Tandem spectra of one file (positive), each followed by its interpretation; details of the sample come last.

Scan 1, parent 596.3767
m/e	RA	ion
96.0439	9	C5H6NO+
98.0583	6
109.1005	8	C8H13+
126.0542	25	C6H8NO2+
127.0580	7
135.1172	5	C10H15+
138.0538	100	C7H8NO2+
139.0582	8
141.0886	6
144.0652	29	C6H10NO3+
145.0686	6
161.1334	8
167.1123	6
168.0643	64	C8H10NO3+
169.0691	5
177.1266	7	C12H17O+
186.0746	72	C8H12NO4+
187.0779	6
204.0854	79	C8H14NO5+
205.0865	9
209.1470	6
247.1658	6
291.1172	5	C23H15+
299.1355	8
357.2760	13	C24H37O2+
358.2893	5
421.1277	6
581.2314	5
Interpretation: [M+H]+ of C32H53NO9; a weak lead is CC(=O)NC1C(OC2CC3C4CCC(C(C)CCC(=O)O)C4(C)CCC3C3(C)CCC(O)CC23)OC(CO)C(O)C1O or something close to it. Likely class: Steroids and steroid derivatives. Elutes at 6.3 min.
Structure candidates for C32H53NO9 [M+H]+, most likely first: CC(=O)NC1C(OC2CC3C4CCC(C(C)CCC(=O)O)C4(C)CCC3C3(C)CCC(O)CC23)OC(CO)C(O)C1O, p=0.11; CC(=O)NC1C(OC2CCC3(C)C(C2)CC(O)C2C3CCC3(C)C(C(C)CCC(=O)O)CCC23)OC(CO)C(O)C1O, p=0.08; CC(=O)NC1C(OC2CC3CC(O)CCC3(C)C3CCC4(C)C(C(C)CCC(=O)O)CCC4C23)OC(CO)C(O)C1O, p=0.05; CC(=O)NC1C(OC2CCC3(C)C(CCC4C3CC(O)C3(C)C(C(C)CCC(=O)O)CCC43)C2)OC(CO)C(O)C1O, p=0.05; CC(=O)NC1C(OC2CCC3(C)C(C2)C(O)CC2C4CCC(C(C)CCC(=O)O)C4(C)CCC23)OC(CO)C(O)C1O, p=0.04; other, p=0.67

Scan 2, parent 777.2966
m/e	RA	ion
156.0733	1
219.0797	1
241.1379	2
243.1146	2
253.1329	1
255.1465	2
285.1229	6	C16H17N2O3+
288.1496	1
297.9475	1
299.1384	100	C17H19N2O3+
299.1917	3
300.1422	25
301.1200	2
301.1506	6
302.1354	1
303.1337	10	C16H19N2O4+
304.1338	2
410.2961	1
414.2971	1
464.8942	1
475.1694	32	C23H27N2O9+
476.1721	15
477.1831	3
523.3155	1
533.0732	1
580.7733	1
601.2582	2
775.3656	1
Interpretation: Likely formula C39H44N4O13 ([M+H]+, ion C39H45N4O13+). Likely class: Tetrapyrroles and derivatives. Elutes at 6.3 min.

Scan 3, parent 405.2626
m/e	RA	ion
123.0787	11
133.1006	11	C10H13+
145.1009	20	C11H13+
147.1154	14	C11H15+
157.1014	11	C12H13+
161.0971	14
169.1017	11	C13H13+
173.0946	12	C12H13O+
183.1140	19
199.1464	18	C15H19+
209.1323	47	C16H17+ loss of C8H20O5
210.1366	10
213.1256	12	C15H17O+ loss of C9H20O4
215.1391	14
227.1422	24	C16H19O+ loss of C8H18O4
228.1480	12
241.1571	29	C17H21O+ loss of C7H16O4
245.1504	12
253.1553	17
268.1805	41	C19H24O+•
293.1882	11	C21H25O+ loss of C3H12O4
311.1995	15	C21H27O2+ loss of C3H10O3
333.2187	20	C24H29O+ loss of H8O4
351.2310	37	C24H31O2+ loss of 3 H2O
352.2339	13
369.2408	100	C24H33O3+ loss of 2 H2O
370.2453	24
405.2650	19	C24H37O5+ precursor
Interpretation: [M+H]+ of C24H36O5; a weak lead is 7alpha,12alpha-dihydroxy-3-oxochol-4-en-24-oate, CC(CCC(=O)O)C1CCC2C3C(O)CC4=CC(=O)CCC4(C)C3CC(O)C12C or something close to it. Elutes at 6.3 min.
Structure candidates for C24H36O5 [M+H]+, most likely first: 7alpha,12alpha-dihydroxy-3-oxochol-4-en-24-oate, CC(CCC(=O)O)C1CCC2C3C(O)CC4=CC(=O)CCC4(C)C3CC(O)C12C, p=0.36; 3alpha,12alpha-Dihydroxy-6-oxo-5beta-chol-7-en-24-oic Acid, CC(CCC(=O)O)C1CCC2C3=CC(=O)C4CC(O)CCC4(C)C3CC(O)C21C, p=0.12; other, p=0.52

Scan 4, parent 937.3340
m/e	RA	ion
287.1407	2
299.1383	85	C17H19N2O3+
300.1409	20
301.1451	2
457.1569	3
475.1700	100
476.1746	24
476.2487	1
477.1755	5
478.1800	1
583.2532	1
585.2696	2
761.3015	2
937.3364	1	C45H53N4O18+ precursor
Interpretation: [M+H]+ of C45H52N4O18; a weak lead is Bilirubin diglucuronide, C=CC1=C(C)C(=Cc2[nH]c(Cc3[nH]c(C=C4NC(=O)C(C)=C4C=C)c(C)c3CCC(=O)OC3OC(C(=O)O)C(O)C(O)C3O)c(CCC(=O)OC3OC(C(=O)O)C(O)C(O)C3O)c2C)NC1=O or something close to it. Likely class: Tetrapyrroles and derivatives. Elutes at 6.4 min.
Structure candidates for C45H52N4O18 [M+H]+, most likely first: Bilirubin diglucuronide, C=CC1=C(C)C(=Cc2[nH]c(Cc3[nH]c(C=C4NC(=O)C(C)=C4C=C)c(C)c3CCC(=O)OC3OC(C(=O)O)C(O)C(O)C3O)c(CCC(=O)OC3OC(C(=O)O)C(O)C(O)C3O)c2C)NC1=O, p=0.30; C=CC1=C(C)C(OC(=O)C2OC(O)C(O)C(O)C2O)=NC1=Cc1[nH]c(Cc2[nH]c(C=C3N=C(OC(=O)C4OC(O)C(O)C(O)C4O)C(C=C)=C3C)c(C)c2CCC(=O)O)c(CCC(=O)O)c1C, p=0.04; other, p=0.66

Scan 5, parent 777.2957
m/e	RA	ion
120.0801	2
203.1024	2
243.1102	2
257.1282	2
265.1290	1
271.1439	2
285.1230	16	C16H17N2O3+
286.1258	4
287.1354	2
299.1383	100	C17H19N2O3+
300.1432	30
301.1180	3
301.1501	4
301.2260	1
302.1547	1
303.1336	23	C16H19N2O4+
304.1354	2
380.3091	2
414.2959	6
461.1452	2
475.1708	2
476.1711	2
479.1615	1
480.1760	1
599.2466	2
601.2604	3
602.2625	2
759.3069	1
Interpretation: Likely formula C39H44N4O13 ([M+H]+, ion C39H45N4O13+). Likely class: Tetrapyrroles and derivatives. Elutes at 6.5 min.

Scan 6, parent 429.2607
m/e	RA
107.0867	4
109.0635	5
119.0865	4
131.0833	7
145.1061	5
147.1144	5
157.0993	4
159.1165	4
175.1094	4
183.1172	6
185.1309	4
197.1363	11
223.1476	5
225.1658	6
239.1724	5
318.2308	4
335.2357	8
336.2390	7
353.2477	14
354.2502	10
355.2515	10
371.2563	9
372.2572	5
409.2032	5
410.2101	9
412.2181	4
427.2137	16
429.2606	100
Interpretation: Composition C24H38NaO5+; not identified further. Elutes at 6.6 min.

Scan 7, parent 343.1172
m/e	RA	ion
91.0526	4
159.0437	18	C10H7O2+ loss of C7H13NaO4
160.0464	7
178.0596	6
189.0171	4
189.0430	3
195.0622	5	C8H12NaO4+ loss of C9H8O2
200.0333	4
207.0320	4
207.0653	24	C11H11O4+ loss of C6H9NaO2
207.1032	4
208.0653	20
209.0684	5
211.0096	4
220.0393	4
229.0456	57	C11H10NaO4+ loss of C6H10O2
230.0533	7	C11H11NaO4+•
236.0408	5
249.0055	5
251.0191	4
266.0450	5
267.0187	4
270.0473	4
285.0253	6
287.0432	5
301.7028	4
316.0922	6	C15H17NaO6+•
343.1144	100	C17H20NaO6+ precursor
Interpretation: Likely mycophenolic acid, COc1c(C)c2c(c(O)c1CC=C(C)CCC(=O)O)C(=O)OC2 or a close isomer (C17H20O6, [M+Na]+). This scan alone may not settle the call. Elutes at 6.6 min.
Structure candidates for C17H20O6 [M+Na]+, most likely first: mycophenolic acid, COc1c(C)c2c(c(O)c1CC=C(C)CCC(=O)O)C(=O)OC2, p=0.31; COc1c(C)c2c(c(O)c1CC=C(C)CCC(=O)O)C(=O)CO2, p=0.07; COc1c(C)c2c(c(O)c1CCC(C)=CCC(=O)O)C(=O)OC2, p=0.07; CC(=CCc1c(O)c2c(c(C)c1CO)COC2=O)CCC(=O)O, p=0.06; COc1c(C)c2c(c(O)c1CC=CCCCC(=O)O)C(=O)OC2, p=0.05; other, p=0.44

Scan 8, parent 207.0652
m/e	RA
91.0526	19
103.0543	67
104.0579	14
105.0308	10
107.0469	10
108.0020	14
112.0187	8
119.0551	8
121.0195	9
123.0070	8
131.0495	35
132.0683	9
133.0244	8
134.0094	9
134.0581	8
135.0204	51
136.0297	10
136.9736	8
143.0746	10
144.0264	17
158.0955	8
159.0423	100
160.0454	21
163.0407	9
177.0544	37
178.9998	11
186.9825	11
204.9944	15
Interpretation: Likely formula C11H10O4 ([M+H]+, ion C11H11O4+). Some main peaks are unassigned, so the spectrum may be mixed. Elutes at 6.6 min.

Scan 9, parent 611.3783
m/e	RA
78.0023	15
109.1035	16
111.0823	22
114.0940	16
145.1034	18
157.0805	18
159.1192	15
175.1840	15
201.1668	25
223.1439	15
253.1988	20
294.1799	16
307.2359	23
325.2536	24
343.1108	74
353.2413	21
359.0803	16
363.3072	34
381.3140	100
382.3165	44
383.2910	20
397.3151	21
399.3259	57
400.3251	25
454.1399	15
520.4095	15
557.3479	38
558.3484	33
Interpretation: Best ion formula, uncertain: C33H55O10+. This scan alone may not settle the call. Some main peaks are unassigned, so the spectrum may be mixed. Elutes at 6.7 min.

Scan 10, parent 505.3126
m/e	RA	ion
133.0603	31
133.0992	5
145.0993	5
149.1308	5
159.1156	7	C12H15+
161.1323	6	C12H17+
163.1457	5
175.1472	8	C13H19+
201.1604	5
211.1441	5
213.1634	5	C16H21+
254.2034	6	C19H26+•
283.1179	12	C14H19O6+
290.1356	6
311.1507	20
312.1554	5
321.2569	8	C24H33+ loss of C3H13NaO7
322.2549	9
339.2674	29	C24H35O+ loss of C3H11NaO6
393.1213	17
435.1783	10
445.1619	5
454.2940	16	C25H42O7+•
455.2973	6
463.1775	8
471.3228	17
489.3270	6
505.3121	100	C27H46NaO7+ precursor
Interpretation: Likely formula C27H46O7 ([M+Na]+, ion C27H46NaO7+). Likely class: Steroids and steroid derivatives. This ion alone may not settle the call. Elutes at 6.8 min.

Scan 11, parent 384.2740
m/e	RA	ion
91.0580	3
93.0699	4	C7H9+
94.0738	6
95.0854	16	C7H11+
96.0856	5
97.1001	3
99.0810	6	C6H11O+
105.0672	3
107.0860	19	C8H11+
109.1007	5	C8H13+
111.0798	5	C7H11O+
121.1009	34	C9H13+
122.1039	4
123.1156	3
130.0870	3	C6H12NO2+
135.1174	8	C10H15+
136.1165	3
137.1313	4	C10H17+
139.1102	5
144.1007	30	C7H14NO2+
145.1002	3
163.1477	83	C12H19+
164.1512	7
181.1578	21	C12H21O+
187.1433	4
213.0756	5	C10H13O5+ loss of C11H25N
325.2012	8	C18H29O5+ loss of C3H9N
384.2732	100	C21H38NO5+ precursor
Interpretation: Likely formula C21H37NO5 ([M+H]+, ion C21H38NO5+). Elutes at 6.8 min.

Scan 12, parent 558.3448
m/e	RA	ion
126.0223	19	C2H8NO3S+
145.0999	18	C11H13+
159.1181	8
169.0999	7	C13H13+
173.1309	15	C13H17+
185.1289	8
187.1451	8
199.1448	6
213.1634	22	C16H21+
214.1695	7
215.1776	9	C16H23+
227.1787	16	C17H23+
241.1980	11	C15H29S+
250.1098	12	C10H20NO4S+
253.1941	18	C19H25+
255.2136	9	C16H31S+
267.2085	11	C20H27+
271.2003	9
276.1212	7	C15H18NO4+
281.2264	20	C21H29+
351.3061	7
361.2883	10	C27H37+ loss of C2H15NO7S
379.2986	30	C27H39O+ loss of C2H13NO6S
380.3051	10	C27H40O+•
502.3008	8
504.3109	100	C29H46NO4S+ loss of 3 H2O
505.3166	32
506.3076	15	C29H46O5S+•
Interpretation: [M+H]+ of C29H51NO7S; a weak lead is CC(CCCC(C)C1CCC2C3C(O)CC4CC(O)CCC4(C)C3CC(O)C12C)C(=O)NCCS(=O)(=O)O or something close to it. Elutes at 6.9 min.
Structure candidates for C29H51NO7S [M+H]+, most likely first: CC(CCCC(C)C1CCC2C3C(O)CC4CC(O)CCC4(C)C3CC(O)C12C)C(=O)NCCS(=O)(=O)O, p=0.27; CC(CCCC(C)C1C(O)CC2C3C(O)CC4CC(O)CCC4(C)C3CCC21C)C(=O)NCCS(=O)(=O)O (in silico), p=0.06; CC(CCCC(C)C1CCC2C3C(O)CC4CC(O)CC(O)C4(C)C3CCC12C)C(=O)NCCS(=O)(=O)O, p=0.05; other, p=0.62

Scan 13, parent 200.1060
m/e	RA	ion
70.9823	11
91.9435	8
91.9835	7
106.0649	31	C7H8N+ loss of C6H6O
107.0728	18	C7H9N+•
108.0433	33	C6H6NO+ loss of C7H8
109.0526	100	C6H7NO+•
110.0546	11
125.0012	7
129.0674	7
131.9558	8
137.0339	7
137.9921	6
140.0473	7
141.0701	13	C11H9+ loss of C2H5NO
148.9807	8
155.0880	7
158.9662	7
166.0276	8
166.0711	14
167.0715	7
168.0805	6	C12H10N+ loss of CH4O
171.0881	7
172.1141	7
179.0833	9
182.1178	7
185.0824	20	C12H11NO+•
200.1086	13	C13H14NO+ precursor
Interpretation: Likely formula C13H13NO ([M+H]+, ion C13H14NO+). Likely class: Benzene and substituted derivatives. Elutes at 6.9 min.
Structure candidates for C13H13NO [M+H]+, most likely first: p-(p-Toluidino)phenol, Cc1ccc(Nc2ccc(O)cc2)cc1, p=0.16; 3-(4-methylanilino)phenol, Cc1ccc(Nc2cccc(O)c2)cc1, p=0.05; 4-(3-methylanilino)phenol, Cc1cccc(Nc2ccc(O)cc2)c1, p=0.04; other, p=0.75

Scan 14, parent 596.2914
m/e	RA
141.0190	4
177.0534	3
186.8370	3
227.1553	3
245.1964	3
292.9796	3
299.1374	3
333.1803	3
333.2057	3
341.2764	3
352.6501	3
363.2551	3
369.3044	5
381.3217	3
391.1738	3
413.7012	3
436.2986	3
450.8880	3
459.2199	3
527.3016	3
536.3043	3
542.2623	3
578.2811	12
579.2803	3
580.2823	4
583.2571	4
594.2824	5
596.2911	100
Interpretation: Neutral losses: H2O to 578.2811. Low-mass fragments fit 141.0190 C6H5O4+. Elutes at 6.9 min.

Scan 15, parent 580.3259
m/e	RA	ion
45.9771	8
136.0723	10	C6H11NNaO+
148.0028	100
149.9999	12
196.0915	7
202.1697	8
238.1122	7
282.2267	10
299.1416	15
317.1842	8
341.1515	8
355.2657	17
401.2709	12
402.2753	8
440.2518	8
467.0739	7
526.2932	69
527.3009	21
527.3738	11
528.2957	9
544.3073	36
544.3603	9
545.3105	15
562.3129	18	C29H49NNaO6S+ loss of H2O
563.3027	9	C29H48NaO7S+ loss of NH3
564.3047	9
577.3373	9
580.3267	12	C29H51NNaO7S+ precursor
Interpretation: Likely formula C29H51NO7S ([M+Na]+, ion C29H51NNaO7S+). Elutes at 6.9 min.
Structure candidates for C29H51NO7S [M+Na]+, most likely first: CC(CCCC(C)C1CCC2C3C(O)CC4CC(O)CCC4(C)C3CC(O)C12C)C(=O)NCCS(=O)(=O)O, p=0.07; CC(CCCC(C)C1CCC2C3C(O)CC4CC(O)CC(O)C4(C)C3CCC12C)C(=O)NCCS(=O)(=O)O, p=0.06; COC1CC2CCC(C(O)CC3CC(O)CCC32C)C2CCC(C(C)CCC(=O)NCCS(=O)(=O)O)C12C, p=0.04; other, p=0.83

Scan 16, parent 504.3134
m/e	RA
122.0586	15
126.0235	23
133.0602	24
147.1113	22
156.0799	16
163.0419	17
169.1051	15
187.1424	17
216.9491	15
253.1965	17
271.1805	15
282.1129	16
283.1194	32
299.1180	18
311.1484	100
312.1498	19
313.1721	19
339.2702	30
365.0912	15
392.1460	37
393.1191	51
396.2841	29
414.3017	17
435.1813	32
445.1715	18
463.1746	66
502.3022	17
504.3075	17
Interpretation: Best ion formula, uncertain: C29H46NO4S+. Possibly formed in the source. Some main peaks are unassigned, so the spectrum may be mixed. Elutes at 6.9 min.

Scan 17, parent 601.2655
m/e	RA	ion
107.0900	3
161.1307	4
189.1627	3
213.1030	3
216.1826	3
243.1121	5	C14H15N2O2+
255.1115	4
267.1189	4	C9H19N2O7+
268.1187	3
271.1440	3
282.1137	3
285.1222	14	C16H17N2O3+
286.1273	5
297.1246	3
299.1388	100	C17H19N2O3+
300.1418	30
301.1493	11	C12H21N4O5+
302.1532	3
303.1360	5
313.1535	9	C18H21N2O3+
352.3016	4
369.3154	3
387.3249	6
490.2088	4
495.2180	3
503.2049	3
564.2418	5
582.2557	7
Interpretation: Likely formula C33H36N4O7 ([M+H]+, ion C33H37N4O7+). Likely class: Tetrapyrroles and derivatives. Elutes at 7.0 min.

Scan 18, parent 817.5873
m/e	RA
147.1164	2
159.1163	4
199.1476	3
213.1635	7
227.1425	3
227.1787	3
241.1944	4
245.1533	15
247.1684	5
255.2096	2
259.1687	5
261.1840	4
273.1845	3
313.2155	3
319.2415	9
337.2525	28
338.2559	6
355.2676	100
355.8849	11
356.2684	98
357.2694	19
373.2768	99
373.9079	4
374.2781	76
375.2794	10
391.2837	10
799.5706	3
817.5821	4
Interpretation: Composition C48H81O10+; not identified further. Elutes at 7.1 min.

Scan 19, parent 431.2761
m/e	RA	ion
119.0832	2
121.0650	2	C8H9O+
147.0797	10	C10H11O+
159.0793	2	C11H11O+
159.1159	2	C12H15+
171.0798	4	C12H11O+
173.0952	7	C12H13O+
185.0953	2	C13H13O+
197.0959	3	C14H13O+
225.1260	4
226.1340	2	C16H18O+•
227.1401	3	C14H20NaO+
227.1765	2
239.1438	2
245.1553	2
254.2011	2
265.1579	3
323.1624	3
355.2622	14
356.2646	8
357.2672	2
393.2109	4
394.2133	2
411.2193	5
412.2211	3
413.2289	3
429.2310	6
431.2763	100	C24H40NaO5+ precursor
Interpretation: Composition C24H40NaO5+; not identified further. This scan alone may not settle the call. Elutes at 7.1 min.

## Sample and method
Organisms in the study include: Homo sapiens, Rattus norvegicus
Instrument: maXis
Preparation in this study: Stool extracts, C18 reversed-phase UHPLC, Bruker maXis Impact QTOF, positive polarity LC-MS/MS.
Sample: material: stool; method: C18 RP-UHPLC, positive mode, Bruker maXis Impact
Study: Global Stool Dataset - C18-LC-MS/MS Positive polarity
Keywords: Stool
Accession: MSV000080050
